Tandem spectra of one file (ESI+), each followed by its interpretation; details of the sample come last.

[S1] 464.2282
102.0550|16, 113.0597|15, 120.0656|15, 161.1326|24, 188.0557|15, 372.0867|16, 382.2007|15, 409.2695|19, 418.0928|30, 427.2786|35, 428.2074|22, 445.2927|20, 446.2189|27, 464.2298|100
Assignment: Best ion formula, uncertain: C24H34NO8+. Retention time: 4.1 min.
Peaks: m/z 102.0550 C4H8NO2+; m/z 113.0597 C6H9O2+; m/z 120.0656 C4H10NO3+; m/z 161.1326 C12H17+; m/z 188.0557 C7H10NO5+; m/z 382.2007 C23H28NO4+ (CH6O4 lost); m/z 428.2074 C24H30NO6+ (2 H2O lost); m/z 446.2189 C24H32NO7+ (H2O lost); m/z 464.2298 C24H34NO8+ precursor

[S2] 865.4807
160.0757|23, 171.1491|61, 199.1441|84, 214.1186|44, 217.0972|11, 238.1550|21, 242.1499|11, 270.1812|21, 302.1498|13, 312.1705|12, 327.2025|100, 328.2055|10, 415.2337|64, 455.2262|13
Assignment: Best ion formula, uncertain: C44H65N8O10+. Retention time: 4.2 min.
Peaks: m/z 160.0757 C10H10NO+; m/z 171.1491 C9H19N2O+; m/z 199.1441 C10H19N2O2+; m/z 214.1186 C9H16N3O3+; m/z 217.0972 C12H13N2O2+; m/z 238.1550 C12H20N3O2+; m/z 242.1499 C11H20N3O3+; m/z 270.1812 C13H24N3O3+; m/z 302.1498 C16H20N3O3+; m/z 312.1705 C18H22N3O2+

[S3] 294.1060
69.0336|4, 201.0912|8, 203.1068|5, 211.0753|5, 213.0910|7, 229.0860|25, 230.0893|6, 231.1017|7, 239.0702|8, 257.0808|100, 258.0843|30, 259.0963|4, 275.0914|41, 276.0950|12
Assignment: Ion C15H17O6+, likely [M+H]+ of C15H16O6; structure open. What was isolated is the M+1 isotope of that ion. Retention time: 4.2 min.

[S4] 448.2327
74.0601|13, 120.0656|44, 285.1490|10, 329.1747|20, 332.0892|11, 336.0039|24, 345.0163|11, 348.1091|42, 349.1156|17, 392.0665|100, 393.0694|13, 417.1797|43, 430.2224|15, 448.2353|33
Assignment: Best ion formula, uncertain: C24H34NO7+. Retention time: 4.2 min.

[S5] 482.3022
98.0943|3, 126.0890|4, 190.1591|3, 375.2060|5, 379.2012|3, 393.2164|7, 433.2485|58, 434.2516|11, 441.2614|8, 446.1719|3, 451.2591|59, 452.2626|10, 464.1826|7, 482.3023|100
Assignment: Best ion formula, uncertain: C28H40N3O4+. Retention time: 4.2 min.
Peaks: m/z 190.1591 C13H20N+; m/z 379.2012 C23H27N2O3+; m/z 393.2164 C24H29N2O3+ (C4H11NO lost); m/z 433.2485 C27H33N2O3+ (CH7NO lost); m/z 441.2614 C25H35N3O4+•; m/z 451.2591 C27H35N2O4+ (CH5N lost); m/z 482.3023 C28H40N3O4+ precursor
Possible structures for C28H39N3O4 [M+H]+ (probability): Citrinadin B, CNC12CN3C(C)CCCC3CC1(O)C(C)(C)C1(C2)C(=O)Nc2c(C(=O)C3OC3(C)C)cccc21: 0.34; other: 0.66

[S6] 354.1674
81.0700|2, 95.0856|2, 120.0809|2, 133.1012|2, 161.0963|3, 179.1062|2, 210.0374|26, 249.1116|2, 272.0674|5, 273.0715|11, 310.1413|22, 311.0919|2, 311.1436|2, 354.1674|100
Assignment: Ion C19H25NNaO4+, likely [M+Na]+ of C19H25NO4; structure open. Retention time: 4.2 min.

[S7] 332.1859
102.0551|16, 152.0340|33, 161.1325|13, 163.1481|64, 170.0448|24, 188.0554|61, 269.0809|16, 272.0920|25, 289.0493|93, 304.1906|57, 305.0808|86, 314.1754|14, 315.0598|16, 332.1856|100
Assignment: The ion is C19H26NO4+. Retention time: 4.2 min.

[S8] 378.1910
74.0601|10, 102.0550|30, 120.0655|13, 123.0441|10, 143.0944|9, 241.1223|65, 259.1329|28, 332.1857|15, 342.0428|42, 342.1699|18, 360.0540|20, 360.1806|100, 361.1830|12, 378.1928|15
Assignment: Ion C20H28NO6+, likely [M+H]+ of C20H27NO6; structure open. Retention time: 4.2 min.
Peaks: m/z 74.0601 C3H8NO+; m/z 102.0550 C4H8NO2+; m/z 120.0655 C4H10NO3+; m/z 123.0441 C7H7O2+; m/z 241.1223 C16H17O2+; m/z 259.1329 C16H19O3+; m/z 332.1857 C19H26NO4+ (CH2O2 lost); m/z 342.1699 C20H24NO4+ (2 H2O lost); m/z 360.1806 C20H26NO5+ (H2O lost); m/z 378.1928 C20H28NO6+ precursor

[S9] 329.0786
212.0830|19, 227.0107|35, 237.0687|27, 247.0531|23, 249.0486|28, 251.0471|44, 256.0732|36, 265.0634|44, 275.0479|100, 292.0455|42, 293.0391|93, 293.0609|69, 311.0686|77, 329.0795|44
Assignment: Best ion formula, uncertain: C15H18ClO6+. Retention time: 4.3 min.
Peaks: m/z 212.0830 C14H12O2+•; m/z 227.0107 C10H8ClO4+; m/z 237.0687 C13H14ClO2+ (C2H4O4 lost); m/z 251.0471 C13H12ClO3+ (C2H6O3 lost); m/z 265.0634 C14H14ClO3+ (CH2O2 + H2O lost); m/z 275.0479 C15H12ClO3+ (3 H2O lost); m/z 311.0686 C15H16ClO5+ (H2O lost); m/z 329.0795 C15H18ClO6+ precursor

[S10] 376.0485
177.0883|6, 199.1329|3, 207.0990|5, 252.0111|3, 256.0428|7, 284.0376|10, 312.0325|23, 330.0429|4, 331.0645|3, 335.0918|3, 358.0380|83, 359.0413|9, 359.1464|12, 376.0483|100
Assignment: Ion C17H14NO7S+, likely [M+H]+ of C17H13NO7S; structure open. Retention time: 4.3 min.
Peaks: m/z 256.0428 C14H10NO2S+; m/z 284.0376 C15H10NO3S+ (C2H4O4 lost); m/z 312.0325 C16H10NO4S+ (CH2O2 + H2O lost); m/z 330.0429 C16H12NO5S+ (CH2O2 lost); m/z 358.0380 C17H12NO6S+ (H2O lost); m/z 376.0483 C17H14NO7S+ precursor

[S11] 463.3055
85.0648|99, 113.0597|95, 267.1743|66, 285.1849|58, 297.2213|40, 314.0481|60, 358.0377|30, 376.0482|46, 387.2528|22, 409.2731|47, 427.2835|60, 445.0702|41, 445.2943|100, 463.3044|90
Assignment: Ion C27H43O6+, likely [M+H]+ of C27H42O6; structure open. Retention time: 4.4 min.
Peaks: m/z 85.0648 C5H9O+; m/z 113.0597 C6H9O2+; m/z 285.1849 C19H25O2+; m/z 297.2213 C21H29O+; m/z 387.2528 C24H35O4+ (C3H8O2 lost); m/z 409.2731 C27H37O3+ (3 H2O lost); m/z 427.2835 C27H39O4+ (2 H2O lost); m/z 445.2943 C27H41O5+ (H2O lost); m/z 463.3044 C27H43O6+ precursor

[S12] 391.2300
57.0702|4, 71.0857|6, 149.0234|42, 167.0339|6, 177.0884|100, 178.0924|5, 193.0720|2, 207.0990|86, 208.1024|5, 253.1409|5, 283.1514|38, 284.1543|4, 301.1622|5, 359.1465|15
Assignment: [M+H]+ of C15H30N6O6, probably Hexa(methoxymethyl)melamine, COCN(COC)c1nc(N(COC)COC)nc(N(COC)COC)n1. Retention time: 4.4 min.
Peaks: m/z 57.0702 C4H9+; m/z 71.0857 C5H11+; m/z 149.0234 C8H5O3+; m/z 167.0339 C8H7O4+; m/z 177.0884 C7H9N6+; m/z 207.0990 C8H11N6O+; m/z 301.1622 C11H21N6O4+ (C4H10O2 lost)
Possible structures for C15H30N6O6 [M+H]+ (probability): Hexa(methoxymethyl)melamine, COCN(COC)c1nc(N(COC)COC)nc(N(COC)COC)n1: 0.77; other: 0.23

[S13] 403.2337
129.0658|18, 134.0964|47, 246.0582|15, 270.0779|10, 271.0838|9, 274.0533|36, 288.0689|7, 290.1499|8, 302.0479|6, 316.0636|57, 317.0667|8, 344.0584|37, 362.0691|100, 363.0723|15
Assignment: Ion C21H31N4O4+, likely [M+H]+ of C21H30N4O4; structure open. Some main peaks are unassigned, so the spectrum may be mixed. Retention time: 4.4 min.

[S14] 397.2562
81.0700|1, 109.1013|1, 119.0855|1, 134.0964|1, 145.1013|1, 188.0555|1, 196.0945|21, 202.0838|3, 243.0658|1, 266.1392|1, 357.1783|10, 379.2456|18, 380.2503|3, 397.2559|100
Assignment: Best ion formula, uncertain: C20H38NaO6+. Retention time: 4.4 min.
Peaks: m/z 81.0700 C6H9+; m/z 379.2456 C20H36NaO5+ (H2O lost); m/z 397.2559 C20H38NaO6+ precursor

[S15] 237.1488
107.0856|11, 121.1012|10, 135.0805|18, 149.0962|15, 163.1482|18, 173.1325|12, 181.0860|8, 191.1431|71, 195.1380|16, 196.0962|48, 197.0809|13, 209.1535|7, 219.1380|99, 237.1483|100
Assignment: Ion C14H21O3+, likely [M+H]+ of C14H20O3; structure open. Retention time: 4.5 min.
Peaks: m/z 107.0856 C8H11+; m/z 121.1012 C9H13+; m/z 135.0805 C9H11O+; m/z 149.0962 C10H13O+ (C4H8O2 lost); m/z 163.1482 C12H19+ (C2H2O3 lost); m/z 173.1325 C13H17+ (CH2O2 + H2O lost); m/z 181.0860 C10H13O3+ (C4H8 lost); m/z 191.1431 C13H19O+ (CH2O2 lost); m/z 195.1380 C12H19O2+ (C2H2O lost); m/z 209.1535 C13H21O2+ (CO lost); m/z 219.1380 C14H19O2+ (H2O lost); m/z 237.1483 C14H21O3+ precursor

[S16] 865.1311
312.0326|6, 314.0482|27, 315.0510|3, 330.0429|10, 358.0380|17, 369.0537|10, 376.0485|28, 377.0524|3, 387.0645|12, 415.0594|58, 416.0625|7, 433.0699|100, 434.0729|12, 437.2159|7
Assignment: Best ion formula, uncertain: C38H33N4O16S2+. Class: Carboxylic acids and derivatives. Retention time: 4.5 min.

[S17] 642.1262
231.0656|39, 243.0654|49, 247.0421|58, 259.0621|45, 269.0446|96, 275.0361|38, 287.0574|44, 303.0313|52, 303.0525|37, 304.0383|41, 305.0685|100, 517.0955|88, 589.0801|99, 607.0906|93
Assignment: Best ion formula, uncertain: C30H28NO13S+. Another ion of the same compound would help confirm this. Retention time: 4.5 min.
Peaks: m/z 231.0656 C13H11O4+; m/z 243.0654 C14H11O4+; m/z 247.0421 C13H11O3S+; m/z 259.0621 C17H9NO2+•; m/z 269.0446 C15H9O5+; m/z 305.0685 C12H17O7S+; m/z 517.0955 C28H21O8S+; m/z 589.0801 C30H21O11S+ (2 H2O + NH3 lost); m/z 607.0906 C30H23O12S+ (H2O + NH3 lost)

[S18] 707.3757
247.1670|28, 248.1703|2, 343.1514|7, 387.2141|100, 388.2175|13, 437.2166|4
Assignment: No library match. Candidate ion formulas, none certain: C39H56NaO10+, score 0.44. Retention time: 4.5 min.

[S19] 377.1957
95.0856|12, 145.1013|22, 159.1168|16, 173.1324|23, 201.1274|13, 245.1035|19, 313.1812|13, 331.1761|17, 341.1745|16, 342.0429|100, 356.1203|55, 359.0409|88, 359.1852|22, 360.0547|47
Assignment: The ion is C21H29O6+. This scan alone may not settle the call. Some main peaks are unassigned, so the spectrum may be mixed. Retention time: 4.5 min.

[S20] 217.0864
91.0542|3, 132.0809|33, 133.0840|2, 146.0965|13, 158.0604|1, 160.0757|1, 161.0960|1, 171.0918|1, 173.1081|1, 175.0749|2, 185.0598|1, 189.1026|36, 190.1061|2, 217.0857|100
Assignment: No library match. No confident formula. Small ions: 91.0542 C7H7+. Retention time: 4.5 min.

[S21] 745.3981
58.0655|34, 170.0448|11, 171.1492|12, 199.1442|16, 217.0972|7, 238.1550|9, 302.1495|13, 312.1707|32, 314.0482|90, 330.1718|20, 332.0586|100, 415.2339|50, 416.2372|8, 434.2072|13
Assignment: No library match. No confident formula. Small ions: 171.1492 C9H19N2O+, 170.0448 C7H8NO4+, 58.0655 C3H8N+. Retention time: 4.6 min.

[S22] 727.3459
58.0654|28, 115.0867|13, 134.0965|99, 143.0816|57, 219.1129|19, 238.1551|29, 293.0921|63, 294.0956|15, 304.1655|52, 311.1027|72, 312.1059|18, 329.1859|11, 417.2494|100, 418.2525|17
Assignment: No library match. No confident formula. Small ions: 143.0816 C6H11N2O2+, 134.0965 C9H12N+, 115.0867 C5H11N2O+, 58.0654 C3H8N+. Retention time: 4.6 min.

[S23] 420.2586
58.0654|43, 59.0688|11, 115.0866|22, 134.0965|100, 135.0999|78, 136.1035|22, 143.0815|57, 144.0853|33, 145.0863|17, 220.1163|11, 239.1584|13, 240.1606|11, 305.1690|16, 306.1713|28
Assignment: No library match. No confident formula. Small ions: 145.0863 C7H13O3+, 143.0815 C6H11N2O2+, 134.0965 C9H12N+, 115.0866 C5H11N2O+, 58.0654 C3H8N+. Retention time: 4.6 min.

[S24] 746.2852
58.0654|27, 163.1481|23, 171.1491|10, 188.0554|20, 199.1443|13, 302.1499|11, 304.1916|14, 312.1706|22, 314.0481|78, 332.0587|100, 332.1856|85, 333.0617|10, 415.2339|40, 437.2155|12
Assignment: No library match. No confident formula. Small ions: 171.1491 C9H19N2O+, 163.1481 C12H19+, 58.0654 C3H8N+. Retention time: 4.6 min.

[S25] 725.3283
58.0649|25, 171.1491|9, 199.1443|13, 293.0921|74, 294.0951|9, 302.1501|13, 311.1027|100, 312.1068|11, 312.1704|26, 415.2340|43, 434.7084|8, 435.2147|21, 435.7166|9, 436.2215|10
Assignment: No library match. No confident formula. Small ions: 171.1491 C9H19N2O+, 58.0649 C3H8N+. Retention time: 4.6 min.

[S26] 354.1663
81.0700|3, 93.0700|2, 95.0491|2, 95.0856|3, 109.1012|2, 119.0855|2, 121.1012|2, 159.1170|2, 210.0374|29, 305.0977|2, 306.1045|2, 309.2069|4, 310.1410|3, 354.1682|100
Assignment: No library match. No confident formula. Small ions: 159.1170 C12H15+, 121.1012 C9H13+, 119.0855 C9H11+, 109.1012 C8H13+, 95.0856 C7H11+, 95.0491 C6H7O+, 93.0700 C7H9+, 81.0700 C6H9+. Retention time: 4.7 min.

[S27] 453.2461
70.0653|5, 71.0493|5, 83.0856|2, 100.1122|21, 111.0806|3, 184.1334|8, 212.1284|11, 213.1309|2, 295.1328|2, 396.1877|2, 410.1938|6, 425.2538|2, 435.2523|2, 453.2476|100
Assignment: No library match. No confident formula. Small ions: 111.0806 C7H11O+, 100.1122 C6H14N+, 83.0856 C6H11+, 71.0493 C4H7O+, 70.0653 C4H8N+. Retention time: 4.7 min.

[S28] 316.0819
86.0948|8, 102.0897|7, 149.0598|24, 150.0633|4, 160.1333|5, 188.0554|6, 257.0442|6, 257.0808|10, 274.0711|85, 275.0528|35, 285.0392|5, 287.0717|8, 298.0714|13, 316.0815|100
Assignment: Best ion formula, uncertain: C16H14NO6+. Retention time: 4.8 min.
Peaks: m/z 149.0598 C9H9O2+; m/z 257.0442 C14H9O5+ (C2H5NO lost); m/z 257.0808 C15H13O4+ (CHNO2 lost); m/z 274.0711 C14H12NO5+ (C2H2O lost); m/z 285.0392 C15H9O6+ (CH5N lost); m/z 298.0714 C16H12NO5+ (H2O lost); m/z 316.0815 C16H14NO6+ precursor

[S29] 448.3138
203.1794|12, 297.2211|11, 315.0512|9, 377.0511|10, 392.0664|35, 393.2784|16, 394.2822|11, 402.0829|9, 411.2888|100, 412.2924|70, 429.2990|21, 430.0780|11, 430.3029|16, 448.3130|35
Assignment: Best ion formula, uncertain: C27H43O5+. What was isolated is the M+1 isotope of that ion. Retention time: 4.8 min.

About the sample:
Sample origin: Alternaria
Instrument: Q Exactive
Study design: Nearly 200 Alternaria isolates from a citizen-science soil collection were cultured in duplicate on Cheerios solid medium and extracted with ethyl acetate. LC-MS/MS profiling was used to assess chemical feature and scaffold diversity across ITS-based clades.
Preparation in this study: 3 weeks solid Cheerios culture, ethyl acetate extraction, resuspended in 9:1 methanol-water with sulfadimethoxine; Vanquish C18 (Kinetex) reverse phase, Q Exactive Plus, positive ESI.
Sample: extract: ethyl acetate; method: C18 reverse phase, positive ESI, Q Exactive; time: 3 weeks; material: fungal culture extract
Project: Chemical and Genetic Fungal Diversity
